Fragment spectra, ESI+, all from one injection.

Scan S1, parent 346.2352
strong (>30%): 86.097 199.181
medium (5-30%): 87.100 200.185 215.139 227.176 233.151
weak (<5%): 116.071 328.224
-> [M+H]+ of C16H31N3O5; a weak lead is Leu-Leu-Thr, CC(C)CC(N)C(=O)NC(CC(C)C)C(=O)NC(C(=O)O)C(C)O or something close to it. Likely class: Polypeptides. Confidence 0.50. Retention 102 s.
Peak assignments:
- 86.097 C5H12N+
- 116.071 C5H10NO2+
- 199.181 C11H23N2O+
- 215.139 C10H19N2O3+
- 227.176 C12H23N2O2+
- 233.151 C10H21N2O4+
- 328.224 C16H30N3O4+ (H2O lost)

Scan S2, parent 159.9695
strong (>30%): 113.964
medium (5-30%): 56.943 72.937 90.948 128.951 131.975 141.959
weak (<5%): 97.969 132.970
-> Reads as inorganic or metal-containing ion. Confidence 0.80. Retention 104 s.

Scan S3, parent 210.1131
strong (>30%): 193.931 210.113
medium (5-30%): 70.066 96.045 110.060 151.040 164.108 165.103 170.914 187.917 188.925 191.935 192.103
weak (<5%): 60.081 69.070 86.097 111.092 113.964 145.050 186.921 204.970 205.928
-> The ion is C11H16NO3+. A better scan would help confirm this. Retention 104 s.

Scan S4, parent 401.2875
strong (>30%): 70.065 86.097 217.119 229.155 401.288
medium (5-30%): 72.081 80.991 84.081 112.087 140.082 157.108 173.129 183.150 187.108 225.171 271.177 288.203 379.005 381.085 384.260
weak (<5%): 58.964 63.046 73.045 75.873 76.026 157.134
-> [M+H]+ of C18H36N6O4; a weak lead is Arg-Ile-Ile, CCC(C)C(NC(=O)C(NC(=O)C(N)CCCN=C(N)N)C(C)CC)C(=O)O or something close to it. Likely class: Polypeptides. Confidence 0.52. Retention 106 s.
Ranked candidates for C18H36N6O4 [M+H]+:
- Arg-Ile-Ile, CCC(C)C(NC(=O)C(NC(=O)C(N)CCCN=C(N)N)C(C)CC)C(=O)O 0.12
- Arg-Leu-Ile, CCC(C)C(NC(=O)C(CC(C)C)NC(=O)C(N)CCCN=C(N)N)C(=O)O 0.05
- Arg-Leu-Leu, CC(C)CC(NC(=O)C(CC(C)C)NC(=O)C(N)CCCN=C(N)N)C(=O)O 0.04
- Arg-Ile-Leu, CCC(C)C(NC(=O)C(N)CCCN=C(N)N)C(=O)NC(CC(C)C)C(=O)O 0.04
- none of these 0.75
Peak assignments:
- 70.065 C4H8N+
- 72.081 C4H10N+
- 84.081 C5H10N+
- 86.097 C5H12N+
- 112.087 C5H10N3+
- 140.082 C6H10N3O+
- 157.108 C6H13N4O+
- 157.134 C8H17N2O+
- 173.129 C8H17N2O2+
- 183.150 C10H19N2O+
- 187.108 C8H15N2O3+
- 217.119 C9H17N2O4+
- 225.171 C11H21N4O+
- 229.155 C11H21N2O3+
- 271.177 C12H23N4O3+
- 288.203 C12H26N5O3+
- 384.260 C18H34N5O4+ (NH3 lost)
- 401.288 C18H37N6O4+ precursor

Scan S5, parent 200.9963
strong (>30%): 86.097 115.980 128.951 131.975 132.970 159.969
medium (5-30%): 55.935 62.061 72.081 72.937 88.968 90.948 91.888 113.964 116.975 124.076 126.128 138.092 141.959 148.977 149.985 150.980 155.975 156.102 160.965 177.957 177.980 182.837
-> Reads as inorganic or metal-containing ion. Confidence 0.80. Retention 107 s.

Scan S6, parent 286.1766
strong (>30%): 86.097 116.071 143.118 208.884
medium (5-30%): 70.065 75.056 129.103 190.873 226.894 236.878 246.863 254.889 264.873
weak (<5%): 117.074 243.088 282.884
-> Likely formula C13H23N3O4 ([M+H]+, ion C13H24N3O4+). Likely class: Carboxylic acids and derivatives. A better scan would help confirm this. Confidence 0.93. Retention 109 s.
Ranked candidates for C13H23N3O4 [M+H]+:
- Gly-Ile-Pro, CCC(C)C(NC(=O)CN)C(=O)N1CCCC1C(=O)O 0.41
- Gly-Leu-Pro, CC(C)CC(NC(=O)CN)C(=O)N1CCCC1C(=O)O 0.03
- none of these 0.56
Peak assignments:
- 70.065 C4H8N+
- 75.056 C2H7N2O+
- 86.097 C5H12N+
- 116.071 C5H10NO2+
- 129.103 C6H13N2O+
- 143.118 C7H15N2O+

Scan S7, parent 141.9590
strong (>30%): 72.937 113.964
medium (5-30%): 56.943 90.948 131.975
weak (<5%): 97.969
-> Reads as inorganic or metal-containing ion. Confidence 0.80. Retention 109 s.

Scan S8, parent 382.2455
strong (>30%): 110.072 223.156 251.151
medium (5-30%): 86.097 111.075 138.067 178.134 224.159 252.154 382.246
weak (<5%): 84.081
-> [M+H]+ of C18H31N5O4; a weak lead is CCC(C)C(NC(=O)C(NC(=O)C(N)Cc1cnc[nH]1)C(C)CC)C(=O)O or something close to it. Likely class: Polypeptides. Confidence 0.52. Retention 113 s.
Ranked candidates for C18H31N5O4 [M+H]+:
- CC(C)CC(NC(=O)C(CC(C)C)NC(=O)C(N)Cc1cnc[nH]1)C(=O)O 0.16
- CCC(C)C(NC(=O)C(CC(C)C)NC(=O)C(N)Cc1cnc[nH]1)C(=O)O 0.08
- CCC(C)C(NC(=O)C(NC(=O)C(N)Cc1cnc[nH]1)C(C)CC)C(=O)O 0.08
- CCC(C)C(NC(=O)C(N)Cc1cnc[nH]1)C(=O)NC(CC(C)C)C(=O)O 0.06
- none of these 0.62
Peak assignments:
- 84.081 C5H10N+
- 86.097 C5H12N+
- 110.072 C5H8N3+
- 138.067 C6H8N3O+
- 178.134 C10H16N3+
- 223.156 C11H19N4O+
- 251.151 C12H19N4O2+
- 382.246 C18H32N5O4+ precursor

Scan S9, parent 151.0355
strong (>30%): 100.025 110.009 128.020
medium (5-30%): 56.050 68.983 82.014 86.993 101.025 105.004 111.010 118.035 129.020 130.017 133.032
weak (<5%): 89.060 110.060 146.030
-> Likely magnesium adduct ion: MgC5H7N2O2+. Confidence 0.79. Retention 114 s.

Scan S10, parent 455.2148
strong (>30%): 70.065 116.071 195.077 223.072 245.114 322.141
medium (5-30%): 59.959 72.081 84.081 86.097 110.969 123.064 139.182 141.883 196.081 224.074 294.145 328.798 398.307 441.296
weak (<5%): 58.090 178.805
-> Fragments with one fitting formula: 116.071 C5H10NO2+, 86.097 C5H12N+, 84.081 C5H10N+, 72.081 C4H10N+, 70.065 C4H8N+. Ranked ion formulas (unconfirmed): C20H31N4O8+ (score 0.08, explains 76%). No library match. Retention 114 s.

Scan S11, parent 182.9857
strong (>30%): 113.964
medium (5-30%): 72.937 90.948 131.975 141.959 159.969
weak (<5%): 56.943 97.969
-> Reads as inorganic or metal-containing ion. Confidence 0.80. Retention 120 s.

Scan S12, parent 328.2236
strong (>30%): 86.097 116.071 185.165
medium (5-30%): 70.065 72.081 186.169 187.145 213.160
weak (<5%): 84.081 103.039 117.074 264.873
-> [M+H]+ of C16H29N3O4; a weak lead is Leu-Val-Pro, CC(C)CC(N)C(=O)NC(C(=O)N1CCCC1C(=O)O)C(C)C or something close to it. Likely class: Carboxylic acids and derivatives. Confidence 0.52. Retention 120 s.
Ranked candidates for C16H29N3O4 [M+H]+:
- Ile-Val-Pro, CCC(C)C(N)C(=O)NC(C(=O)N1CCCC1C(=O)O)C(C)C 0.10
- Val-Ile-Pro, CCC(C)C(NC(=O)C(N)C(C)C)C(=O)N1CCCC1C(=O)O 0.08
- Leu-Val-Pro, CC(C)CC(N)C(=O)NC(C(=O)N1CCCC1C(=O)O)C(C)C 0.06
- Val-Leu-Pro, CC(C)CC(NC(=O)C(N)C(C)C)C(=O)N1CCCC1C(=O)O 0.04
- none of these 0.72
Peak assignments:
- 70.065 C4H8N+
- 72.081 C4H10N+
- 84.081 C5H10N+
- 86.097 C5H12N+
- 103.039 C4H7O3+
- 116.071 C5H10NO2+
- 185.165 C10H21N2O+
- 187.145 C9H19N2O2+
- 213.160 C11H21N2O2+

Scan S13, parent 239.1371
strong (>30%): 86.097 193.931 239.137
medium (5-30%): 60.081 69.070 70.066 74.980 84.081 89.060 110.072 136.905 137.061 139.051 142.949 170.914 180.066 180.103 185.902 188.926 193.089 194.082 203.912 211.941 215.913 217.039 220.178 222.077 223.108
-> The ion is C10H20N2NaO3+. This ion alone may not settle the call. Retention 122 s.

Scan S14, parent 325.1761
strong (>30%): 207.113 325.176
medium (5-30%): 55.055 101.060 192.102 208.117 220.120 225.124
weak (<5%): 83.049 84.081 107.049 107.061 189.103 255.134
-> Best ion formula, uncertain: C16H25N2O5+. This spectrum alone may not be enough to confirm it. Confidence 0.70. Retention 122 s.
Peak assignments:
- 55.055 C4H7+
- 83.049 C5H7O+
- 84.081 C5H10N+
- 101.060 C5H9O2+
- 107.049 C7H7O+
- 107.061 C6H7N2+
- 189.103 C11H13N2O+
- 192.102 C11H14NO2+
- 207.113 C11H15N2O2+
- 225.124 C11H17N2O3+
- 255.134 C12H19N2O4+ (C4H6O lost)
- 325.176 C16H25N2O5+ precursor

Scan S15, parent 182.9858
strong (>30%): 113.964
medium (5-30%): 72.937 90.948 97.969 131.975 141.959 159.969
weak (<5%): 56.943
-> Reads as inorganic or metal-containing ion. Confidence 0.80. Retention 131 s.

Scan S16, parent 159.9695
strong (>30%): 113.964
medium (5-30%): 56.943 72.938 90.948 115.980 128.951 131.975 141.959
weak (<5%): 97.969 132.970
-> Reads as inorganic or metal-containing ion. Confidence 0.80. Retention 132 s.

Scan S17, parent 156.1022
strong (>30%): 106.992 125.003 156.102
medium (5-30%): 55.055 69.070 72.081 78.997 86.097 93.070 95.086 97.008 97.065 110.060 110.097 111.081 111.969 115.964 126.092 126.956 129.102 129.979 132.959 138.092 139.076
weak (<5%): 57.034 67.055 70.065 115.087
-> Likely formula C8H13NO2 ([M+H]+, ion C8H14NO2+). Some main peaks are unassigned, so the spectrum may be mixed. Retention 132 s.

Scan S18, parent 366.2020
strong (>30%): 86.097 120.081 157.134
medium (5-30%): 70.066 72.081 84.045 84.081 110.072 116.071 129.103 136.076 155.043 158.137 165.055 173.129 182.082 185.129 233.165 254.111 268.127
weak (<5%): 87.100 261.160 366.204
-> [M+H]+ of C18H27N3O5; a weak lead is Ala-Ile-Tyr, CCC(C)C(NC(=O)C(C)N)C(=O)NC(Cc1ccc(O)cc1)C(=O)O or something close to it. Confidence 0.52. Retention 132 s.
Ranked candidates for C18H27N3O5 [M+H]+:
- Ile-Ala-Tyr, CCC(C)C(N)C(=O)NC(C)C(=O)NC(Cc1ccc(O)cc1)C(=O)O 0.17
- Ala-Ile-Tyr, CCC(C)C(NC(=O)C(C)N)C(=O)NC(Cc1ccc(O)cc1)C(=O)O 0.10
- Leu-Ala-Tyr, CC(C)CC(N)C(=O)NC(C)C(=O)NC(Cc1ccc(O)cc1)C(=O)O 0.06
- none of these 0.67
Peak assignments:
- 70.066 C4H8N+
- 72.081 C4H10N+
- 84.045 C4H6NO+
- 84.081 C5H10N+
- 86.097 C5H12N+
- 110.072 C5H8N3+
- 116.071 C5H10NO2+
- 120.081 C8H10N+
- 129.103 C6H13N2O+
- 136.076 C8H10NO+
- 157.134 C8H17N2O+
- 165.055 C9H9O3+
- 173.129 C8H17N2O2+
- 182.082 C9H12NO3+
- 185.129 C9H17N2O2+
- 233.165 C14H21N2O+
- 261.160 C15H21N2O2+
- 366.204 C18H28N3O5+ precursor

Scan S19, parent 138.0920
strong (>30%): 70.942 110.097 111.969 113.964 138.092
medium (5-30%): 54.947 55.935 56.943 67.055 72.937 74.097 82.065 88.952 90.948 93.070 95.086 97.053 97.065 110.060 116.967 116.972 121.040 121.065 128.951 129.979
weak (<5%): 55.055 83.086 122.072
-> The ion is C8H12NO+. A better scan would help confirm this. Some main peaks are unassigned, so the spectrum may be mixed. Retention 135 s.

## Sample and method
Source: Homo sapiens
Mass spectrometer: Q Exactive
Study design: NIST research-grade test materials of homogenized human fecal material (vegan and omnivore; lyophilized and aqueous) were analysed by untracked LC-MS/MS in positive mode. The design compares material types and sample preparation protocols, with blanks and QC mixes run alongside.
Sample: material: feces; treatment: omnivore diet; extract: methanol-water (1:1); method: Q Exactive, C18 reverse phase, positive mode; material form: aqueous
Study: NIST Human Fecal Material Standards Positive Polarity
